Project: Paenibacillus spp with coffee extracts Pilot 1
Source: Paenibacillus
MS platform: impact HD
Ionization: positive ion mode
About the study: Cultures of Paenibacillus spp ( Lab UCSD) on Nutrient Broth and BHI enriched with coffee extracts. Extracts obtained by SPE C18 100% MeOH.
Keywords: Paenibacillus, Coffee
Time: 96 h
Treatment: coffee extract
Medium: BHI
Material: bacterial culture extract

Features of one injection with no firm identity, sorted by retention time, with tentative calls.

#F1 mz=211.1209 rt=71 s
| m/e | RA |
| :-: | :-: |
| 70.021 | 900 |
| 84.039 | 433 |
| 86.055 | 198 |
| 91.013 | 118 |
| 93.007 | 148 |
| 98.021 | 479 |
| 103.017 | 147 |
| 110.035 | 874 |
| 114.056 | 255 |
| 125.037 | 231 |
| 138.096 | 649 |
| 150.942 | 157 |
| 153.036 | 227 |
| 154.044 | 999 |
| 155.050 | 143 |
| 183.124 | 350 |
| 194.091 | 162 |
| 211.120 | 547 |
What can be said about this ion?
No confident formula. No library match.

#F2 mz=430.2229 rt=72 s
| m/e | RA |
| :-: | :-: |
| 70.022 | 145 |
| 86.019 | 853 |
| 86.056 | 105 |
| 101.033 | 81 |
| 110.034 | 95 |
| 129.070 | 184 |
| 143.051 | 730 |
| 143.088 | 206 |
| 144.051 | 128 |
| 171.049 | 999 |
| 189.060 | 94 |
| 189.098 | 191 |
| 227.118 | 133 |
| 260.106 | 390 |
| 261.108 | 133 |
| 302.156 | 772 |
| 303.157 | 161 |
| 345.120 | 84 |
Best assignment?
By mass alone: 129.070 C10H9+, 110.034 C4H4N3O+. No confident formula. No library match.

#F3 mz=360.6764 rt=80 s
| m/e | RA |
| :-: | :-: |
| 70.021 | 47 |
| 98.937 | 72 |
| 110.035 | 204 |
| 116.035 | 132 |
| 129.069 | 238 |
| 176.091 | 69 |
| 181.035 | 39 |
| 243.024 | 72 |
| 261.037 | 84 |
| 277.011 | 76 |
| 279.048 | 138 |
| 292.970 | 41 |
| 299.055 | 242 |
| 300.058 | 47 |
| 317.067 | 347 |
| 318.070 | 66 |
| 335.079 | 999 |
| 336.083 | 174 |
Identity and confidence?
By mass alone: 129.069 C10H9+, 116.035 C4H6NO3+, 110.035 C4H4N3O+. No confident formula. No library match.

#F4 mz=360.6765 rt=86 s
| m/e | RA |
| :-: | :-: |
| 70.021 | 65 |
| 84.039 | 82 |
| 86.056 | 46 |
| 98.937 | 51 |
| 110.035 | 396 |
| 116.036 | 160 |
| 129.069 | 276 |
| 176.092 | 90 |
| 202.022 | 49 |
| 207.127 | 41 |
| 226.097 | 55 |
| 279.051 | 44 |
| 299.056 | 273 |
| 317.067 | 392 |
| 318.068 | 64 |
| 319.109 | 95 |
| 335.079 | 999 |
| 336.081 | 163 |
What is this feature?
By mass alone: 129.069 C10H9+, 110.035 C4H4N3O+. No confident formula. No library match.

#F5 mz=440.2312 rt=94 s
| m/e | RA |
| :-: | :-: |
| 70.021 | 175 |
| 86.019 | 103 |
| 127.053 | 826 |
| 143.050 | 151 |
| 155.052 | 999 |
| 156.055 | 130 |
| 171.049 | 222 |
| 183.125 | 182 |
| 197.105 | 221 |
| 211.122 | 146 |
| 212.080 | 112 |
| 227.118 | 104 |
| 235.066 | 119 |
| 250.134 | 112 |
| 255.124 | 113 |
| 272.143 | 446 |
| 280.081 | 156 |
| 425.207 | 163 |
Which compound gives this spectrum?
No confident formula. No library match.

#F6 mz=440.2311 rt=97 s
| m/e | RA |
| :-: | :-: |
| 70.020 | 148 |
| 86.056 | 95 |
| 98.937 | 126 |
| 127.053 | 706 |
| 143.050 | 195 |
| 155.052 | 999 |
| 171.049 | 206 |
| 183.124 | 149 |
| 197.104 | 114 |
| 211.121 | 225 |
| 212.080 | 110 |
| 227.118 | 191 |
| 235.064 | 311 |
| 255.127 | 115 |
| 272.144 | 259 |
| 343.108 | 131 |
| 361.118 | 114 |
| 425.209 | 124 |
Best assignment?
By mass alone: 127.053 C10H7+. No confident formula. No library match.

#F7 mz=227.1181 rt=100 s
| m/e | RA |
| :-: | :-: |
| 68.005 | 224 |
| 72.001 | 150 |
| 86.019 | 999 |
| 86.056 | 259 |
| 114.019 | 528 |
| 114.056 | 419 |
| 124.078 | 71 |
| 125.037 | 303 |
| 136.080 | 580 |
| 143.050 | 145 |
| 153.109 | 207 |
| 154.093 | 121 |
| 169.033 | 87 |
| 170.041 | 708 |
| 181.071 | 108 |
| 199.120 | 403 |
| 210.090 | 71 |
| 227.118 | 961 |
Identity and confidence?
No confident formula. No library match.

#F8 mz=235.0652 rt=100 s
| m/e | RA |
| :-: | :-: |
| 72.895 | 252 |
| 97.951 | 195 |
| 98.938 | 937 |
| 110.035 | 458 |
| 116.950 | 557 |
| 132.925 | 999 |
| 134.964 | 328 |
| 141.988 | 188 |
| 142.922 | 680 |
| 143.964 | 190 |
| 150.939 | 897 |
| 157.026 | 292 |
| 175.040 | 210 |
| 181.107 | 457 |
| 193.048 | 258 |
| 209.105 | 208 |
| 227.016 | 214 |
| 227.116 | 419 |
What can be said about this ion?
Likely inorganic or metal-containing ion. A better scan would help confirm this.

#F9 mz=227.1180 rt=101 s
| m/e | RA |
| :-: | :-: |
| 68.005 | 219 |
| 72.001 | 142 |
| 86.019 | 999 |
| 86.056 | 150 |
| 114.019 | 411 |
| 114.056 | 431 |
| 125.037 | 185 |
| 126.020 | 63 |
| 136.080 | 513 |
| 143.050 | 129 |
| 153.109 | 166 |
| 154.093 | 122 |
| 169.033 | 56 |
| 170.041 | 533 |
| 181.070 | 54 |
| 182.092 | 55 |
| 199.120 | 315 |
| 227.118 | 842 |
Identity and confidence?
No confident formula. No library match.

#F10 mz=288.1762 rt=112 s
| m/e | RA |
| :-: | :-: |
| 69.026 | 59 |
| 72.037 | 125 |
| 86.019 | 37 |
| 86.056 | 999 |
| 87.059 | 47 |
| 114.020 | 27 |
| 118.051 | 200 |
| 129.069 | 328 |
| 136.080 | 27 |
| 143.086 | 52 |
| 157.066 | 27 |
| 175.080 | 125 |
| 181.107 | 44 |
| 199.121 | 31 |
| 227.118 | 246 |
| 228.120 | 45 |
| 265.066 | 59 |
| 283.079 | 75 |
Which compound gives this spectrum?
By mass alone: 143.086 C11H11+, 129.069 C10H9+. No confident formula. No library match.

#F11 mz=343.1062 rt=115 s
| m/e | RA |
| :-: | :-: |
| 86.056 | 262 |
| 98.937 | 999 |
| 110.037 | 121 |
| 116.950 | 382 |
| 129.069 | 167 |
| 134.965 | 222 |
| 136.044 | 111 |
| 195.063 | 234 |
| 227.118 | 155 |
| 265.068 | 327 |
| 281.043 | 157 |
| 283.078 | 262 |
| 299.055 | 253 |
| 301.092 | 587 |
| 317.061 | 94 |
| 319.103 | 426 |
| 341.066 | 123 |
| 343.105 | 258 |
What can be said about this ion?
By mass alone: 129.069 C10H9+. No confident formula. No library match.

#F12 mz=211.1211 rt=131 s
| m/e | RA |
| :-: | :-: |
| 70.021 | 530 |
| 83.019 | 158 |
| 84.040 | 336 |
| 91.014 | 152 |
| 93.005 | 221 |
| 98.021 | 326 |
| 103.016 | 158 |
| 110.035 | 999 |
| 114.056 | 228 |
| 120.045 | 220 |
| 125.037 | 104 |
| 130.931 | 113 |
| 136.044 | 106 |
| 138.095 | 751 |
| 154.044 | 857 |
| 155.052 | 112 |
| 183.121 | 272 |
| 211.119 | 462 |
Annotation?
By mass alone: 114.056 C5H8NO2+. No confident formula. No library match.

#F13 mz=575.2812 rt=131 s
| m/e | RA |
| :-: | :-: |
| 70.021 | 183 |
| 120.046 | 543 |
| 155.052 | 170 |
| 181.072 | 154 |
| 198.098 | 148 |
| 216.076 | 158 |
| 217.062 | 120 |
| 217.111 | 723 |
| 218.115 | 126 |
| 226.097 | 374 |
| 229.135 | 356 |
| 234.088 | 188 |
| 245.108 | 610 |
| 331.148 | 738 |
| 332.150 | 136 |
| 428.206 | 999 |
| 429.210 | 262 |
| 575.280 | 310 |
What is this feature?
No confident formula. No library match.

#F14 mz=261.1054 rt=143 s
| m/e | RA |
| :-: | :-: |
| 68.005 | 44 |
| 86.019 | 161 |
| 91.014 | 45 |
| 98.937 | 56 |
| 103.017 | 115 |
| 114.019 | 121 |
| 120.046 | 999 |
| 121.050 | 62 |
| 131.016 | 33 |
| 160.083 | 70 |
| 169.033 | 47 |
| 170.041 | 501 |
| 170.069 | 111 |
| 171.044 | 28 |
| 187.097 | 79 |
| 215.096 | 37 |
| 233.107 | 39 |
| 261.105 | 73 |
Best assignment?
Precursor loses C3H9NO2 to 170.041. No confident formula. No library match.

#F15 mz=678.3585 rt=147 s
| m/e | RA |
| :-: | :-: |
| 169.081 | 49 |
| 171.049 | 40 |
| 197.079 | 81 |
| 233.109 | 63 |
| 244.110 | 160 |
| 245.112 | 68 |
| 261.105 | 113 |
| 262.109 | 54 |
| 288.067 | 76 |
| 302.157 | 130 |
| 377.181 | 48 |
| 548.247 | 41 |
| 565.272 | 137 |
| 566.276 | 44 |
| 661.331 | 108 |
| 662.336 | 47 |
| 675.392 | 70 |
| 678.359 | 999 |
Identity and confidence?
Precursor loses NH3 to 661.331. No confident formula. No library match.
